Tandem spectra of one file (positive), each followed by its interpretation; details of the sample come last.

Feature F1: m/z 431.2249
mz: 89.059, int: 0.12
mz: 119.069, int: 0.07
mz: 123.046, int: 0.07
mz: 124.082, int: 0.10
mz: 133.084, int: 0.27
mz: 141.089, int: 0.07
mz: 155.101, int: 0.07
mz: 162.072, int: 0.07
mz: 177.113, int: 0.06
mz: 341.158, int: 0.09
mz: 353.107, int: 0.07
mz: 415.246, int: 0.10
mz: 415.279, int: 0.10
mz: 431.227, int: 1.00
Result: Best ion formula, uncertain: C19H36NaO9+. Another ion of the same compound would help confirm this. RT 224 s.

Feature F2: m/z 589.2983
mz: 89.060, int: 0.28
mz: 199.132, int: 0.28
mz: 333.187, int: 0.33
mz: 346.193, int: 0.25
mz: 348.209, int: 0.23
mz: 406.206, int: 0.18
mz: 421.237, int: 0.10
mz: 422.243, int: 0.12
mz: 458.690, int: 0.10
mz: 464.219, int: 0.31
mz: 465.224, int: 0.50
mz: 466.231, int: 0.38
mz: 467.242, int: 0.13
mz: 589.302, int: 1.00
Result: Low-mass fragments fit 89.060 C4H9O2+. RT 251 s.

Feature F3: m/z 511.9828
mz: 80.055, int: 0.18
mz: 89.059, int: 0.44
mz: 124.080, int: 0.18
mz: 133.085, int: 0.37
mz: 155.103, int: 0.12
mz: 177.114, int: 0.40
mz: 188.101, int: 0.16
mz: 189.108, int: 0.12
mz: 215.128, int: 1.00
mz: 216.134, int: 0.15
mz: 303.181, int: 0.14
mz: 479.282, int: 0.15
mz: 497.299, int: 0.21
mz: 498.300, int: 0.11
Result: Low-mass fragments fit 89.059 C4H9O2+. RT 231 s.

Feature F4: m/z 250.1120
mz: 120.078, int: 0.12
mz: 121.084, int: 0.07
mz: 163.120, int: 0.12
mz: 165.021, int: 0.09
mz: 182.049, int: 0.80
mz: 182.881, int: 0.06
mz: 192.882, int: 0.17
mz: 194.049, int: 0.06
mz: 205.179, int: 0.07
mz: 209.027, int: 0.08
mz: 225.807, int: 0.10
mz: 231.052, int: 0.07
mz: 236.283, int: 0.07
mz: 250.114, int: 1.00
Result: Precursor loses C5H8 to 182.049. RT 245 s.

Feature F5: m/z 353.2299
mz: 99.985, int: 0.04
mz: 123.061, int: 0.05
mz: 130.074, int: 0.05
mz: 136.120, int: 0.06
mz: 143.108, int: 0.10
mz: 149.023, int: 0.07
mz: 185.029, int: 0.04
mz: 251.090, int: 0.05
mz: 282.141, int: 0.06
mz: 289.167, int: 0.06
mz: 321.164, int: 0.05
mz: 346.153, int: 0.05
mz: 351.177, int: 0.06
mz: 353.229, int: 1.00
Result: Composition C18H34NaO5+; not identified further. Another ion of the same compound would help confirm this. RT 252 s.

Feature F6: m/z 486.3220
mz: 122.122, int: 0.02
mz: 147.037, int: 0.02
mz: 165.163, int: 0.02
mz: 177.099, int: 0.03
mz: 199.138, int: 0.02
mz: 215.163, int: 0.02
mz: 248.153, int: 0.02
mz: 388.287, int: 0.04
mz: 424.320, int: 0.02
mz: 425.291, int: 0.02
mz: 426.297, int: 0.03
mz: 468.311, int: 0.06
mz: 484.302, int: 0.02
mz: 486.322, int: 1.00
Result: Best ion formula, uncertain: C29H44NO5+. RT 235 s.

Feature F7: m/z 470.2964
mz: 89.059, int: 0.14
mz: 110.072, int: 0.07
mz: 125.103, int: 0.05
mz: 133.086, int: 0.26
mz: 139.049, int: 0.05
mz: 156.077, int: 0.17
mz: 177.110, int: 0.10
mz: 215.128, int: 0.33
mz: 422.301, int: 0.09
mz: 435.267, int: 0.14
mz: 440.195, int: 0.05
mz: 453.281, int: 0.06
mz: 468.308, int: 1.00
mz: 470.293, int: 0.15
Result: Composition C21H44NO10+; not identified further. A better scan would help confirm this. RT 227 s.

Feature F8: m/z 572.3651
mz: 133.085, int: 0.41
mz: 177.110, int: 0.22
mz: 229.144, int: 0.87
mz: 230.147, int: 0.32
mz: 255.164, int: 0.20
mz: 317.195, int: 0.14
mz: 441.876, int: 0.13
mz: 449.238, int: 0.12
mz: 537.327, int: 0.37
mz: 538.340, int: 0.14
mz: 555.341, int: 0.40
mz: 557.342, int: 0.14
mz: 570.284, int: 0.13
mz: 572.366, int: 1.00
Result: Best ion formula, uncertain: C26H54NO12+. A better scan would help confirm this. RT 247 s.

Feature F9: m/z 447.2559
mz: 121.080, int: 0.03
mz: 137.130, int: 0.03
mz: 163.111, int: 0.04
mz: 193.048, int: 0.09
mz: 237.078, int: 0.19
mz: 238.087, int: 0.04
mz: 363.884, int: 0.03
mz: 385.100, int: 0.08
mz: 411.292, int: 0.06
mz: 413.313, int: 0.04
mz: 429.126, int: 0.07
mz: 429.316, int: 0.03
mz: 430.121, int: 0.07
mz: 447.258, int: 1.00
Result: Best ion formula, uncertain: C20H40NaO9+. Another ion of the same compound would help confirm this. RT 254 s.

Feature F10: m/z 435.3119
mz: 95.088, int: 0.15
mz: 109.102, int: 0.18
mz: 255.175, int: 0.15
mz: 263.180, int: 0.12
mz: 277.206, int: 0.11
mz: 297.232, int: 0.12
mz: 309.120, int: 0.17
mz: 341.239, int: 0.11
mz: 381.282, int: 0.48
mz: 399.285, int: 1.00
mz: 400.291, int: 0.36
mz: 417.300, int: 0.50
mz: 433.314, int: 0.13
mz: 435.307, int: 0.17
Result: Composition C26H43O5+; not identified further. A better scan would help confirm this. RT 243 s.

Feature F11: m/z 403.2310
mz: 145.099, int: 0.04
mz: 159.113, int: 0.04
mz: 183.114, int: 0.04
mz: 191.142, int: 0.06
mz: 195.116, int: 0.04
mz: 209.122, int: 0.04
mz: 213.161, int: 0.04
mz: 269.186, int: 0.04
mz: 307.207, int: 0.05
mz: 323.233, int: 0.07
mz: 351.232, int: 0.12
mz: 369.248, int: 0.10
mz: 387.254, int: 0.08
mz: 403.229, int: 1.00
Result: Best ion formula, uncertain: C24H35O3S+. A better scan would help confirm this. RT 251 s.

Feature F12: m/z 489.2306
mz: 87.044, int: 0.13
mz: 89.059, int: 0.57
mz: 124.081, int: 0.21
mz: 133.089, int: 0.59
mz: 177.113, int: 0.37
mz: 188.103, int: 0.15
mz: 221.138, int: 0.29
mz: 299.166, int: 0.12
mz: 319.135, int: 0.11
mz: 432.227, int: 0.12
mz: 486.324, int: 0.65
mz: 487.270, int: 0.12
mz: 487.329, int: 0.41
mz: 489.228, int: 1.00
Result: Low-mass fragments fit 89.059 C4H9O2+, 87.044 C4H7O2+. RT 228 s.

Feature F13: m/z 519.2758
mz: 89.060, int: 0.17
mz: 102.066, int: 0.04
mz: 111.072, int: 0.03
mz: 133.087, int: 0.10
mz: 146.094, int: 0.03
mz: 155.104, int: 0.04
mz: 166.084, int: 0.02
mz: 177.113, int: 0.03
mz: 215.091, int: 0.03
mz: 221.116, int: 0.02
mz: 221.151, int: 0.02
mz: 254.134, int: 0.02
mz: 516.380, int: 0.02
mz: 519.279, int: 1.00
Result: Best ion formula, uncertain: C23H44NaO11+. Another ion of the same compound would help confirm this. RT 230 s.

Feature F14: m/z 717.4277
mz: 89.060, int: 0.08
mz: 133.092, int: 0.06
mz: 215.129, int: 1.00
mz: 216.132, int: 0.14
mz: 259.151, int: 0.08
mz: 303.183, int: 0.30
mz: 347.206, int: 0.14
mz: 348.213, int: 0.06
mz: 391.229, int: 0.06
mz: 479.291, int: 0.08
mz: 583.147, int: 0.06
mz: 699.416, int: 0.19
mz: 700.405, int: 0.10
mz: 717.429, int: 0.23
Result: Composition C33H65O16+; not identified further. A better scan would help confirm this. RT 242 s.

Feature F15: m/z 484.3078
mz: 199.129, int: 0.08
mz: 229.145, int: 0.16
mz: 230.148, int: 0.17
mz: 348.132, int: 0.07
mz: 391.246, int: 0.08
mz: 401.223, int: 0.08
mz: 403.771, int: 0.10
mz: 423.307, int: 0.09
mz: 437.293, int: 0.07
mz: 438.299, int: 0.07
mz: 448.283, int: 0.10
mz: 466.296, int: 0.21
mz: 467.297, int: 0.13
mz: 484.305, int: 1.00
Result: Best ion formula, uncertain: C29H42NO5+. A better scan would help confirm this. RT 242 s.

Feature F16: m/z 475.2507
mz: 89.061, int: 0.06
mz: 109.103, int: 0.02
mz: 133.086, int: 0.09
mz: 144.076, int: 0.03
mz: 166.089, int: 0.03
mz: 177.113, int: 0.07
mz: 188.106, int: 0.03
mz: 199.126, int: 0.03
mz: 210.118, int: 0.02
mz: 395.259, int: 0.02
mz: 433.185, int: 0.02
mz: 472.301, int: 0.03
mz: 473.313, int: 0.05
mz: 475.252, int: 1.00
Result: Best ion formula, uncertain: C21H40NaO10+. Another ion of the same compound would help confirm this. RT 225 s.

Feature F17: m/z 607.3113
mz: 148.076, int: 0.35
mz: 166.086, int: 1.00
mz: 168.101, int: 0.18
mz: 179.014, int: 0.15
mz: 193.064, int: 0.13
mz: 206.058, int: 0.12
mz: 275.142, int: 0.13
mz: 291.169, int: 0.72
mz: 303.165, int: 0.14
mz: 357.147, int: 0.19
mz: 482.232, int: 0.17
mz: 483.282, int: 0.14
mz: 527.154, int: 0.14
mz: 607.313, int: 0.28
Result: Best ion formula, uncertain: C33H43N4O7+. Likely class: Tetrapyrroles and derivatives. A better scan would help confirm this. (p = 0.84). RT 254 s.
Peak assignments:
- 148.076: C9H10NO+
- 166.086: C9H12NO2+
- 168.101: C9H14NO2+
- 193.064: C14H9O+
- 275.142: C20H19O+
- 291.169: C16H23N2O3+
- 303.165: C12H23N4O5+
- 357.147: C24H21O3+
- 482.232: C31H32NO4+
- 607.313: C33H43N4O7+ precursor

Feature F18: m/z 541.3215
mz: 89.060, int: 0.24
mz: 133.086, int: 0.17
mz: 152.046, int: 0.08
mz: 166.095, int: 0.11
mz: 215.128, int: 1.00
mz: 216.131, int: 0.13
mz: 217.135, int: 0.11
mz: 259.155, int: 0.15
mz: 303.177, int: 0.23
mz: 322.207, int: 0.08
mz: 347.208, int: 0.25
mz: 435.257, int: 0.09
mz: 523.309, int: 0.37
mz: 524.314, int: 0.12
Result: Best ion formula, uncertain: C25H49O12+. A better scan would help confirm this. (p = 0.74). RT 231 s.
Chance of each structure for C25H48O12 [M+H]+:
- C#CCOCCOCCOCCOCCOCCOCCOCCOCCOCCOCCOCCO: 0.12
- C=C(C)C(=O)OC(C)COCCOCCOCCOCCOCCOCCOCCOCCOCCO: 0.03
- other: 0.85
Peak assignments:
- 89.060: C4H9O2+
- 133.086: C6H13O3+
- 215.128: C11H19O4+
- 435.257: C21H39O9+
- 523.309: C25H47O11+

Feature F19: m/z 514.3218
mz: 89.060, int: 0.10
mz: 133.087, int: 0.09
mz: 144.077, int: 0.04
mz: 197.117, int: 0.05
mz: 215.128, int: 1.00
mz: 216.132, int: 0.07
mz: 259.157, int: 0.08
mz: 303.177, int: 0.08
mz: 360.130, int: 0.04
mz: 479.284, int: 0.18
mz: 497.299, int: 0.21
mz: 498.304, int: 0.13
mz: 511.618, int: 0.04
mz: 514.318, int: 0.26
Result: Likely formula C23H44O11 ([M+NH4]+, ion C23H48NO11+). (p = 0.82). RT 229 s.
Chance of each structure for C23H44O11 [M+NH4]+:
- O=C(O)CCCCCCCC(=O)OCCOCCOCCOCCOCCOCCOCCO (in silico): 0.15
- O=C(CCCCCCCC(=O)OCCOCCOCCOCCO)OCCOCCOCCO (in silico): 0.07
- other: 0.78
Peak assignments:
- 89.060: C4H9O2+
- 197.117: C11H17O3+
- 215.128: C11H19O4+
- 479.284: C23H43O10+
- 514.318: C23H48NO11+ precursor

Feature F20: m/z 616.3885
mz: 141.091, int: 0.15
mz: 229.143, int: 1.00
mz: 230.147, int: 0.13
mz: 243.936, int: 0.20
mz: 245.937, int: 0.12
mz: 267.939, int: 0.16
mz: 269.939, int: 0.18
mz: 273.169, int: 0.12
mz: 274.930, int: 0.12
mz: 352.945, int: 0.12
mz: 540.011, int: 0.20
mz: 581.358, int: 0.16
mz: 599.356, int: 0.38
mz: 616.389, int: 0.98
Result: Best ion formula, uncertain: C28H58NO13+. A better scan would help confirm this. RT 249 s.

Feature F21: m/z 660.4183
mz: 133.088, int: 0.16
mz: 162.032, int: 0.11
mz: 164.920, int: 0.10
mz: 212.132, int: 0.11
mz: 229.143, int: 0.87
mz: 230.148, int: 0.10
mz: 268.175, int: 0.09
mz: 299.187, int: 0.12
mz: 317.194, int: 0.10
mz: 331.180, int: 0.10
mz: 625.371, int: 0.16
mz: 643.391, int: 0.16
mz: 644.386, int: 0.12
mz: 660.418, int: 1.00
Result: Best ion formula, uncertain: C30H62NO14+. A better scan would help confirm this. (p = 0.73). RT 251 s.
Peak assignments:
- 133.088: C9H11N+•
- 229.143: C12H21O4+
- 268.175: C11H26NO6+
- 299.187: C19H25NO2+•
- 643.391: C30H59O14+
- 644.386: C29H58NO14+
- 660.418: C30H62NO14+ precursor

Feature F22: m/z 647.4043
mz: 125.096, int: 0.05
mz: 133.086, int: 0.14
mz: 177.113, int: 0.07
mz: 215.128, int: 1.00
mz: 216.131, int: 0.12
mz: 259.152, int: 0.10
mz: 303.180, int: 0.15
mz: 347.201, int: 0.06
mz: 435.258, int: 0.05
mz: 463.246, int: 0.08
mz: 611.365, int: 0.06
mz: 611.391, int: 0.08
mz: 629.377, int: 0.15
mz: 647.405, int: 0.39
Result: Low-mass fragments fit 133.086 C6H13O3+, 125.096 C8H13O+. RT 238 s.

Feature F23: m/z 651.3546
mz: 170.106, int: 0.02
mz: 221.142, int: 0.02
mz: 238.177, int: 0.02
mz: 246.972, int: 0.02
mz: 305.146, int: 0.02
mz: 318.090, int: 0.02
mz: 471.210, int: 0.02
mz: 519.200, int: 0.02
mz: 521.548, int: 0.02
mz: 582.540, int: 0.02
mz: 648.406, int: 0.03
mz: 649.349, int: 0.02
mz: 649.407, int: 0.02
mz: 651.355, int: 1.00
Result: Best ion formula, uncertain: C29H56NaO14+. Another ion of the same compound would help confirm this. RT 238 s.

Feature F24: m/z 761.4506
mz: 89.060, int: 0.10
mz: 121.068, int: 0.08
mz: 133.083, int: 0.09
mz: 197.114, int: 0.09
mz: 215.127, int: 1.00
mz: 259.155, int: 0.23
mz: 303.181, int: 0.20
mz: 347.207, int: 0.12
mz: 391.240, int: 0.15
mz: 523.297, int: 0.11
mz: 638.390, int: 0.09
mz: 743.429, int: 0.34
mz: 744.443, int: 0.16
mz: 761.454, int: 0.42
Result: Composition C35H69O17+; not identified further. A better scan would help confirm this. RT 243 s.

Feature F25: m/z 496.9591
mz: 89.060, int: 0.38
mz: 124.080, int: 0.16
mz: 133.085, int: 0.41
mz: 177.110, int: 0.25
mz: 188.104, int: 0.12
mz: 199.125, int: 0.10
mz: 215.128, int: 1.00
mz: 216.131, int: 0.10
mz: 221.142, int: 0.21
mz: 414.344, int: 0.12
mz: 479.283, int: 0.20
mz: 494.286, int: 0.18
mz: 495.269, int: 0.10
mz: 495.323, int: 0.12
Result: Best ion formula, uncertain: C20H19Br2O5+. RT 228 s.

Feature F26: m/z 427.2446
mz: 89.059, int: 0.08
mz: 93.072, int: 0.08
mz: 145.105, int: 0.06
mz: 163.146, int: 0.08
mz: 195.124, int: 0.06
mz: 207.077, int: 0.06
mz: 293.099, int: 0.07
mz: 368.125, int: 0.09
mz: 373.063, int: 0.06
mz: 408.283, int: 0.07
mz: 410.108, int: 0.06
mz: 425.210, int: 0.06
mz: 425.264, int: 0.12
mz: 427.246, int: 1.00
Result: Composition C24H36NaO5+; not identified further. Another ion of the same compound would help confirm this. RT 241 s.

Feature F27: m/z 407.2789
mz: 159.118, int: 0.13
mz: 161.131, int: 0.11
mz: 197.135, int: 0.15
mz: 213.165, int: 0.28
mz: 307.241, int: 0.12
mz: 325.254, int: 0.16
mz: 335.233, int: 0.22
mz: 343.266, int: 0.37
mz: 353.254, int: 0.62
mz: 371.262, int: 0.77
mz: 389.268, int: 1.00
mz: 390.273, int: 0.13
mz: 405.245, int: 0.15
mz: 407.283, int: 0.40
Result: Composition C24H39O5+; not identified further. RT 228 s.

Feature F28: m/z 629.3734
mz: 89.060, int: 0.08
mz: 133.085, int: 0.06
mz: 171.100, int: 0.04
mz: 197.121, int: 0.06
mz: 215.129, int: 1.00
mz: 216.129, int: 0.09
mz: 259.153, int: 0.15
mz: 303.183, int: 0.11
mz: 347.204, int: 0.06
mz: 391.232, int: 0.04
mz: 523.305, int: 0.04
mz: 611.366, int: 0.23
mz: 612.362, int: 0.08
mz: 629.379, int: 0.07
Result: Best ion formula, uncertain: C29H57O14+. A better scan would help confirm this. RT 237 s.

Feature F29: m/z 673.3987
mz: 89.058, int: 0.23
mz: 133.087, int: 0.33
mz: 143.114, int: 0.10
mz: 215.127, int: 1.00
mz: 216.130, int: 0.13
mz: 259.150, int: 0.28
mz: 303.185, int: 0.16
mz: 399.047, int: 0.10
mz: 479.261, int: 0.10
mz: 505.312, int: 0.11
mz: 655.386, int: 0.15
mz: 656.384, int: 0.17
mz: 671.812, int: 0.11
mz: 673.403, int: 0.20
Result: Best ion formula, uncertain: C31H61O15+. A better scan would help confirm this. RT 240 s.

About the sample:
Source: Homo sapiens
Acquired on: maXis
Study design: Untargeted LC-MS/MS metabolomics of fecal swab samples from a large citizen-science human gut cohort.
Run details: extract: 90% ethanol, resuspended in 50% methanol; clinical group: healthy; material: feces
Title: AmericanGut3K dataset
